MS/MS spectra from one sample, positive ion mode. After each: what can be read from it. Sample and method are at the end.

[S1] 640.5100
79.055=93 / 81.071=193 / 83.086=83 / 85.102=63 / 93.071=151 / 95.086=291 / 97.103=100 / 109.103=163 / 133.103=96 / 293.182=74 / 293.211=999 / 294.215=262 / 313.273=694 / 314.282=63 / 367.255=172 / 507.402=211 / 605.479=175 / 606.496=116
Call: Low-mass fragments fit 95.086 C7H11+, 85.102 C6H13+, 83.086 C6H11+, 81.071 C6H9+. Formula: undetermined. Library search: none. Retention time: 6.4 min.

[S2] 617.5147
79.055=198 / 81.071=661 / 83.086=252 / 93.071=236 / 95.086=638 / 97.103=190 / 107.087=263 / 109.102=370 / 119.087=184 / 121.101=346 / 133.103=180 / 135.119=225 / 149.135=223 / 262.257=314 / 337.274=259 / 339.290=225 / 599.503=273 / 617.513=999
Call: Tentative composition C39H69O5+. Estimated probability 0.70. Retention time: 6.5 min.
Fragment ions: 79.055 C6H7+; 81.071 C6H9+; 83.086 C6H11+; 93.071 C7H9+; 95.086 C7H11+; 109.102 C8H13+; 121.101 C9H13+; 337.274 C21H37O3+; 339.290 C21H39O3+; 599.503 C39H67O4+ (H2O lost); 617.513 C39H69O5+ precursor

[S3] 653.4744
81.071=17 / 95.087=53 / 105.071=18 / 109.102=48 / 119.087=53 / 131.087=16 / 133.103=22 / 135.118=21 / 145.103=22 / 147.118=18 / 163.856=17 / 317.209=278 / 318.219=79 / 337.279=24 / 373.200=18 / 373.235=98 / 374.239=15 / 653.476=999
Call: Tentative composition C39H66NaO6+. Retention time: 6.5 min.
Fragment ions: 109.102 C8H13+; 131.087 C10H11+; 135.118 C10H15+; 147.118 C11H15+; 317.209 C18H30NaO3+; 318.219 C20H30O3+•; 373.235 C21H34NaO4+; 653.476 C39H66NaO6+ precursor

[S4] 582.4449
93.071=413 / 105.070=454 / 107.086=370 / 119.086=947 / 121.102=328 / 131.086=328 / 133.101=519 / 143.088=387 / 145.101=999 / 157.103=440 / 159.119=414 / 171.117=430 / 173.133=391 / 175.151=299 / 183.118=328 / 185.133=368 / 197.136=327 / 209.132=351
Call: Low-mass fragments fit 173.133 C13H17+, 171.117 C13H15+, 145.101 C11H13+, 133.101 C10H13+, 131.086 C10H11+, 121.102 C9H13+, 119.086 C9H11+, 107.086 C8H11+, 105.070 C8H9+, 93.071 C7H9+. Formula: undetermined. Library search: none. Retention time: 6.5 min.

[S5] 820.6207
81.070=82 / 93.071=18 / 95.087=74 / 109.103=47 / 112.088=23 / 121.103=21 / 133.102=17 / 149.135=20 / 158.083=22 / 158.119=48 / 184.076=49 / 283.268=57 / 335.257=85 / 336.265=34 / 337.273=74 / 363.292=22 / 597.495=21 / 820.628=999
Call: Tentative composition C48H87NO7P+. This scan alone may not settle the call. Estimated probability 0.77. Retention time: 6.5 min.
Fragment ions: 81.070 C6H9+; 93.071 C7H9+; 133.102 C10H13+; 184.076 C12H10NO+; 336.265 C21H36O3+•; 337.273 C21H37O3+; 363.292 C23H39O3+; 820.628 C48H87NO7P+ precursor

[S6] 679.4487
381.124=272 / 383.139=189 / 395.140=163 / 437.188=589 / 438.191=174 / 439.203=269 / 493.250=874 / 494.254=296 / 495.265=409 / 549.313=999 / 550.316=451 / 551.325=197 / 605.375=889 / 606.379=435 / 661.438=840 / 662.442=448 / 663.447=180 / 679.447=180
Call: Likely formula C42H63O5P ([M+H]+, ion C42H64O5P+). This scan alone may not settle the call. Estimated probability 0.78. Retention time: 6.6 min.
Fragment ions: 381.124 C22H22O4P+; 395.140 C23H24O4P+; 437.188 C26H30O4P+; 439.203 C26H32O4P+; 493.250 C30H38O4P+ (C12H26O lost); 495.265 C30H40O4P+ (C12H24O lost); 549.313 C34H46O4P+ (C8H18O lost); 605.375 C38H54O4P+ (C4H10O lost); 661.438 C42H62O4P+ (H2O lost); 679.447 C42H64O5P+ precursor

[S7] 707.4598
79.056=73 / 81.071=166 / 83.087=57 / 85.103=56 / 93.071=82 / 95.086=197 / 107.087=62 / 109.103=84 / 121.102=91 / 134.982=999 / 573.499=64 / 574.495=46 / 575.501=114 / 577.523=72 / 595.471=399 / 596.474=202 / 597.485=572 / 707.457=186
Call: Tentative composition C38H69NaO8P+. This scan alone may not settle the call. Estimated probability 0.74. Retention time: 6.6 min.
Structure candidates for C38H69O8P [M+Na]+, most likely first: 0.11 CCC=CCC=CCC=CCCCCCCCC(=O)OC(COC(=O)CCCCCCCCCCCCCCC)COP(=O)(O)OC; 0.04 CCCC=CCC=CCCCCCCCC(=O)OC(COC(=O)CCCCCCCC=CCCCCCCCC)COP(=O)(O)OC; 0.04 CCC=CCC=CCC=CCCCCCCCCCC(=O)OC(COC(=O)CCCCCCCCCCCCC)COP(=O)(O)OC; 0.81 something else
Fragment ions: 81.071 C6H9+; 95.086 C7H11+; 121.102 C9H13+; 134.982 CH5NaO4P+; 575.501 C35H68NaO4+ (C3HO4P lost); 577.523 C37H69O4+ (CNaO4P lost); 597.485 C37H66NaO4+ (CH3O4P lost); 707.457 C38H69NaO8P+ precursor

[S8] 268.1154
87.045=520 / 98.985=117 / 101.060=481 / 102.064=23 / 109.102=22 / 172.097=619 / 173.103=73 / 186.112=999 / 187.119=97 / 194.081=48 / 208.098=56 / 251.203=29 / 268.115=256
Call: Likely formula C11H19NO5 ([M+Na]+, ion C11H19NNaO5+). Likely class: Carboxylic acids and derivatives. Another ion of the same compound would help confirm this. Estimated probability 0.84. Retention time: 6.6 min.
Fragment ions: 87.045 C4H7O2+ (C7H12NNaO3 lost); 101.060 C5H9O2+ (C6H10NNaO3 lost); 172.097 C8H14NO3+ (C3H5NaO2 lost); 186.112 C9H16NO3+ (C2H3NaO2 lost); 194.081 C10H12NO3+ (CH7NaO2 lost); 208.098 C11H14NO3+ (H5NaO2 lost); 268.115 C11H19NNaO5+ precursor

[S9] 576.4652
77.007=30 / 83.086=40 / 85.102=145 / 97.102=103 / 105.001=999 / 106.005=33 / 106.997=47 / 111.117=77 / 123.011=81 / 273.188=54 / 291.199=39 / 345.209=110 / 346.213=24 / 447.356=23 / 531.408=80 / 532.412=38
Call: Likely formula C32H62O5S ([M+NH4]+, ion C32H66NO5S+). Estimated probability 0.81. Retention time: 6.6 min.
Structure candidates for C32H62O5S [M+NH4]+, most likely first: 0.19 CCCCCCCCCCCCCCOC(=O)CCS(=O)CCC(=O)OCCCCCCCCCCCC (in silico); 0.81 something else
Fragment ions: 83.086 C6H11+; 85.102 C6H13+; 97.102 C7H13+; 105.001 C3H5O2S+; 111.117 C8H15+; 123.011 C3H7O3S+; 273.188 C15H29O2S+; 531.408 C30H59O5S+ (C2H7N lost)

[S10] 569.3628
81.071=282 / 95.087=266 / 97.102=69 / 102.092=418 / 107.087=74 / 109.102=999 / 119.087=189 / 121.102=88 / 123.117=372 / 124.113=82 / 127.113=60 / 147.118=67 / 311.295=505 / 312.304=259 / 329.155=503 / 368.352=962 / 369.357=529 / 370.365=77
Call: Low-mass fragments fit 123.117 C9H15+, 121.102 C9H13+, 109.102 C8H13+, 102.092 C5H12NO+. Formula: undetermined. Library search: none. Retention time: 6.6 min.

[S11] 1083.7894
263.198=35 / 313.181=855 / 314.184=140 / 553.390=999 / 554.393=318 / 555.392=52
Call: Tentative composition C60H116NaO10S2+. Another ion of the same compound would help confirm this. Much of the strong signal is not assigned to this ion. Retention time: 6.6 min.

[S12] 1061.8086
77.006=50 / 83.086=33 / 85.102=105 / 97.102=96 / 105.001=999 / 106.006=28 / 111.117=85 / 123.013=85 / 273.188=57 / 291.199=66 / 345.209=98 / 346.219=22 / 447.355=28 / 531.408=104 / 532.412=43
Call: Tentative composition C60H117O10S2+. Estimated probability 0.58. Retention time: 6.6 min.
Structure candidates for C30H58O5S [2M+H]+, most likely first: 0.30 Didodecyl 3,3'-sulphinylbispropionate, CCCCCCCCCCCCOC(=O)CC[S+]([O-])CCC(=O)OCCCCCCCCCCCC; 0.70 something else
Fragment ions: 77.006 C2H5OS+; 85.102 C6H13+; 97.102 C7H13+; 105.001 C3H5O2S+; 111.117 C8H15+; 273.188 C15H29O2S+; 291.199 C15H31O3S+; 345.209 C18H33O4S+

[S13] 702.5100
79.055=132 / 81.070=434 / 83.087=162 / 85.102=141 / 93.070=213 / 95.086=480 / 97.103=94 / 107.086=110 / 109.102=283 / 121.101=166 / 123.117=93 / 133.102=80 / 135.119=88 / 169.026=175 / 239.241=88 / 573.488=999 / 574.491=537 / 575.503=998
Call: Tentative composition C38H73NO8P+. Estimated probability 0.68. Retention time: 6.7 min.
Structure candidates for C38H69O8P [M+NH4]+, most likely first: 0.13 CCC=CCC=CCC=CCCCCCCCC(=O)OC(COC(=O)CCCCCCCCCCCCCCC)COP(=O)(O)OC; 0.87 something else
Fragment ions: 79.055 C6H7+; 81.070 C6H9+; 85.102 C6H13+; 93.070 C7H9+; 95.086 C7H11+; 107.086 C8H11+; 109.102 C8H13+; 121.101 C9H13+; 123.117 C9H15+; 133.102 C10H13+; 169.026 C4H10O5P+; 573.488 C37H65O4+ (CH8NO4P lost); 575.503 C37H67O4+ (CH6NO4P lost)

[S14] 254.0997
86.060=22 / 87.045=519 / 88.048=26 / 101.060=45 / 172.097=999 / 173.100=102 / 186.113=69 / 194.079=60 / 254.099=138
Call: [M+Na]+ of C10H17NO5; best candidate, uncertain: 2-[acetyl(2-acetyloxyethyl)amino]ethyl acetate, CC(=O)OCCN(CCOC(C)=O)C(C)=O. Estimated probability 0.65. Retention time: 6.7 min.
Structure candidates for C10H17NO5 [M+Na]+, most likely first: 0.65 2-[acetyl(2-acetyloxyethyl)amino]ethyl acetate, CC(=O)OCCN(CCOC(C)=O)C(C)=O; 0.35 something else
Fragment ions: 87.045 C4H7O2+ (C6H10NNaO3 lost); 101.060 C5H9O2+ (C5H8NNaO3 lost); 172.097 C8H14NO3+ (C2H3NaO2 lost); 186.113 C9H16NO3+ (CHNaO2 lost); 194.079 C8H13NNaO3+ (C2H4O2 lost); 254.099 C10H17NNaO5+ precursor

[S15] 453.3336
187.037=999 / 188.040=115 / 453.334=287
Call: Tentative composition C28H46NaO3+. Estimated probability 0.58. Retention time: 6.7 min.
Structure candidates for C28H46O3 [M+Na]+, most likely first: 0.11 Cc1c(O)cc2c(c1C=O)OC(C)(CCCC(C)CCCC(C)CCCC(C)C)CC2; 0.10 Cc1cc(O)c(C=O)c2c1OC(C)(CCCC(C)CCCC(C)CCCC(C)C)CC2; 0.06 CC(=O)c1c(O)ccc2c1OC(C)(CCCC(C)CCCC(C)CCCC(C)C)CC2; 0.04 CC(=O)c1cc2c(cc1O)OC(C)(CCCC(C)CCCC(C)CCCC(C)C)CC2; 0.69 something else
Fragment ions: 187.037 C9H8NaO3+; 453.334 C28H46NaO3+ precursor

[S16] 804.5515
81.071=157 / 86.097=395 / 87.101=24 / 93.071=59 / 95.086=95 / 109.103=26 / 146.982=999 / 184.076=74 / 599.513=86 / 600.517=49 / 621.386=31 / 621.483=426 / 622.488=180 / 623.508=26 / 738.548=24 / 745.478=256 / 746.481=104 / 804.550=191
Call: Tentatively the lipid PC 36:4 (C44H80NO8P, [M+Na]+). Estimated probability 0.59. Retention time: 6.7 min.
Fragment ions: 81.071 C6H9+; 86.097 C5H12N+; 95.086 C7H11+; 146.982 C2H5NaO4P+; 184.076 C12H10NO+; 600.517 C42H66NO+; 745.478 C41H71NaO8P+ (C3H9N lost); 804.550 C44H80NNaO8P+ precursor

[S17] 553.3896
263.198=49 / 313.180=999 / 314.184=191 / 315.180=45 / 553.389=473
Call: Likely formula C30H58O5S ([M+Na]+, ion C30H58NaO5S+). Estimated probability 0.71. Retention time: 6.7 min.
Structure candidates for C30H58O5S [M+Na]+, most likely first: 0.37 Didodecyl 3,3'-sulphinylbispropionate, CCCCCCCCCCCCOC(=O)CC[S+]([O-])CCC(=O)OCCCCCCCCCCCC; 0.63 something else
Fragment ions: 263.198 C15H28NaO2+; 313.180 C15H30NaO3S+; 553.389 C30H58NaO5S+ precursor

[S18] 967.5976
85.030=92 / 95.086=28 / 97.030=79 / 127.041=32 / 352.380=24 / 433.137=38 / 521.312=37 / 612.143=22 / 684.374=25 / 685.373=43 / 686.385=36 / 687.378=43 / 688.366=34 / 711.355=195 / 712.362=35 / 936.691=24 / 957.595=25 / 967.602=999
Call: Low-mass fragments fit 95.086 C7H11+. Formula: undetermined. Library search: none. Retention time: 6.7 min.

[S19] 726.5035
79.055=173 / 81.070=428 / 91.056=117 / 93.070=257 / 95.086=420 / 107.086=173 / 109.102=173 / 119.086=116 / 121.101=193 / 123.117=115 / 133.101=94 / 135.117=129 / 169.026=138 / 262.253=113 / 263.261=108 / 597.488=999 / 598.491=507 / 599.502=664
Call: The ion is C40H73NO8P+. Estimated probability 0.98. Retention time: 6.8 min.
Fragment ions: 79.055 C6H7+; 81.070 C6H9+; 93.070 C7H9+; 95.086 C7H11+; 107.086 C8H11+; 109.102 C8H13+; 119.086 C9H11+; 121.101 C9H13+; 123.117 C9H15+; 133.101 C10H13+; 135.117 C10H15+; 169.026 C4H10O5P+; 262.253 C18H32N+; 599.502 C39H67O4+ (CH6NO4P lost)

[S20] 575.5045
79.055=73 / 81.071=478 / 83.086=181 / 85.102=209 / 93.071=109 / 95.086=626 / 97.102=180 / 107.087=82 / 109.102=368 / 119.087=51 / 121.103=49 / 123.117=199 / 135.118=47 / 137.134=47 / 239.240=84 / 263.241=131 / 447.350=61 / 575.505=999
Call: Formula candidates: C37H67O4+, score 0.79. Top candidate: [M+H]+ of C37H66O4. Assuming C37H67O4+: fragments: 447.350 C28H47O4+, 123.117 C9H15+, 109.102 C8H13+, 107.087 C8H11+, 97.102 C7H13+, 95.086 C7H11+, 85.102 C6H13+, 83.086 C6H11+, 81.071 C6H9+. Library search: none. Retention time: 6.8 min.

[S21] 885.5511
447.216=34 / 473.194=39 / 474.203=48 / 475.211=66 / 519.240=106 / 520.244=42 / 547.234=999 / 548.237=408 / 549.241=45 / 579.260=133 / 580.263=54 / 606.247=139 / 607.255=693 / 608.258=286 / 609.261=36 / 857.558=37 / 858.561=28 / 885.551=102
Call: Likely formula C55H72N4O6 ([M+H]+, ion C55H73N4O6+). Estimated probability 0.88. Retention time: 6.8 min.
Structure candidates for C55H72N4O6 [M+H]+, most likely first: 0.30 C=CC1=C(C)C2=NC1=CC1=NC(=C(CC)C1=CO)C=c1[nH]c3c(c1C)C(=O)C(C(=O)OC)C=3C1=NC(=C2)C(C)C1CCC(=O)OCC=C(C)CCCC(C)CCCC(C)CCCC(C)C; 0.07 C=CC1=C(C)C2=NC1=CC1=NC(=CC3=NC4=C(C5=NC(=C2)C(C)C5CCC(=O)OCC=C(C)CCCC(C)CCCC(C)CCCC(C)C)C(O)(C(=O)OC)C(=O)C4=C3C)C(CC)=C1C; 0.04 C=CC1=C2C=C3N=C(C=c4[nH]c5c(c4C)C(=O)C(C(=O)OC)C=5C4=NC(=CC(=N2)C1=CO)C(C)C4CCC(=O)OCC=C(C)CCCC(C)CCCC(C)CCCC(C)C)C(CC)=C3C; 0.59 something else
Fragment ions: 474.203 C27H28N3O5+; 519.240 C32H31N4O3+; 547.234 C33H31N4O4+; 579.260 C34H35N4O5+; 606.247 C35H34N4O6+•; 607.255 C35H35N4O6+; 885.551 C55H73N4O6+ precursor

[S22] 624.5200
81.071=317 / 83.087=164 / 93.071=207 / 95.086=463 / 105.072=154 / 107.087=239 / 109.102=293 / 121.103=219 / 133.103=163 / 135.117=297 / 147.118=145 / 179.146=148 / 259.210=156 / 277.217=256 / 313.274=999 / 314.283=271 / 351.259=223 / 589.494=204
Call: Likely formula C37H66O6 ([M+NH4]+, ion C37H70NO6+). This scan alone may not settle the call. Estimated probability 0.93. Retention time: 6.8 min.
Fragment ions: 81.071 C6H9+; 95.086 C7H11+; 109.102 C8H13+; 135.117 C10H15+; 277.217 C18H29O2+; 313.274 C19H37O3+

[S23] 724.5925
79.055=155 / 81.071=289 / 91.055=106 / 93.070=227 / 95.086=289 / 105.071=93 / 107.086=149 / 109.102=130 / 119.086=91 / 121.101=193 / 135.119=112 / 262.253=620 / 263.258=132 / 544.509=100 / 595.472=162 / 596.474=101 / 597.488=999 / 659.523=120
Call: Tentative composition C43H82NO5S+. Estimated probability 0.76. Retention time: 6.8 min.
Fragment ions: 79.055 C6H7+; 91.055 C7H7+; 93.070 C7H9+; 95.086 C7H11+; 107.086 C8H11+; 109.102 C8H13+; 119.086 C9H11+; 121.101 C9H13+; 262.253 C18H32N+; 544.509 C36H66NO2+ (C7H16O3S lost); 596.474 C35H66NO4S+ (C8H16O lost)

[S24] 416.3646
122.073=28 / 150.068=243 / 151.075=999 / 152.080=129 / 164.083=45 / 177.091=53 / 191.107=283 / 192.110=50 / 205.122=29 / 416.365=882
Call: Formula candidates: C24H51NO2P+, score 0.10. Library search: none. Retention time: 6.9 min.

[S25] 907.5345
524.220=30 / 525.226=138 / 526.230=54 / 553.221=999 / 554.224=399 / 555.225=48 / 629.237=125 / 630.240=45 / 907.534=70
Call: Tentative composition C55H72N4NaO6+. Estimated probability 0.51. Retention time: 6.9 min.
Structure candidates for C55H72N4O6 [M+Na]+, most likely first: 0.13 Pheophytin-b, C=Cc1c(C)c2cc3nc(c4c5[nH]c(cc6nc(cc1[nH]2)C(C=O)=C6CC)c(C)c5C(=O)C4C(=O)OC)C(CCC(=O)OCC=C(C)CCCC(C)CCCC(C)CCCC(C)C)C3C; 0.87 something else
Fragment ions: 553.221 C33H30N4NaO3+; 629.237 C35H34N4NaO6+; 907.534 C55H72N4NaO6+ precursor

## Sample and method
Organism or sample type: Zea mays
Acquired on: Q-Exactive
Method: Q-Exactive LC-MS/MS
Health: healthy
Dataset: 3D-Maize I
